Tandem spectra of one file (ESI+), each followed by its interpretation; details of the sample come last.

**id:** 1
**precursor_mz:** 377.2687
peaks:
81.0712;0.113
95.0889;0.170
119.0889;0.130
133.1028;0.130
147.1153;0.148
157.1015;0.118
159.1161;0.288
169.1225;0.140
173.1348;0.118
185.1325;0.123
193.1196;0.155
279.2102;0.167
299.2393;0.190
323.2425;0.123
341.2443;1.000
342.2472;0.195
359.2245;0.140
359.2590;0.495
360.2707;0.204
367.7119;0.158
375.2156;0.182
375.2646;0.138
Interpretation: Tentative composition C23H37O4+. Eluted at 268 s.

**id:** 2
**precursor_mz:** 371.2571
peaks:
95.0870;0.205
143.0872;0.045
157.1018;0.065 "C12H13+"
161.1314;0.050
183.1131;0.045
197.1330;0.045 "C15H17+"
211.1496;0.089
229.1586;0.048 "C16H21O+"
247.1714;0.049
252.1849;0.045
253.1930;0.053
270.1971;0.106 "C19H26O+•"
335.2368;0.230 "C24H31O+ loss of 2 H2O"
336.2436;0.066
337.2507;0.093
343.2597;0.136
353.2006;0.042
353.2465;0.757 "C24H33O2+ loss of H2O"
354.2517;0.166
355.2612;0.218
369.2390;0.109
371.2569;1.000 "C24H35O3+ (precursor)"
Interpretation: Ion formula C24H35O3+; adduct and structure open. A better scan would help confirm this. Eluted at 268 s.

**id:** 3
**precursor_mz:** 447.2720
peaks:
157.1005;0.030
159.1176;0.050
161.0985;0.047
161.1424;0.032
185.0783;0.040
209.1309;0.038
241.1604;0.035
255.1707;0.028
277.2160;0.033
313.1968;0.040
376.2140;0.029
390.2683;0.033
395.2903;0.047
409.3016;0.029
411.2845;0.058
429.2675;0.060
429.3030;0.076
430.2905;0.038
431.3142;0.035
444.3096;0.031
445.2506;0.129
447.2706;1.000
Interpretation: Tentative composition C24H40NaO6+. Eluted at 269 s.

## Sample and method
Sample origin: Mus musculus
MS platform: maXis
Material: feces
Extract: ethanol-water (9:1)
Strain: FVB
Time: 5 months
Method: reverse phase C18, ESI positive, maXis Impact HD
Health: NASH driven HCC, TGFbrko
Antibiotics: none
Treatment: high-fat diet
Study: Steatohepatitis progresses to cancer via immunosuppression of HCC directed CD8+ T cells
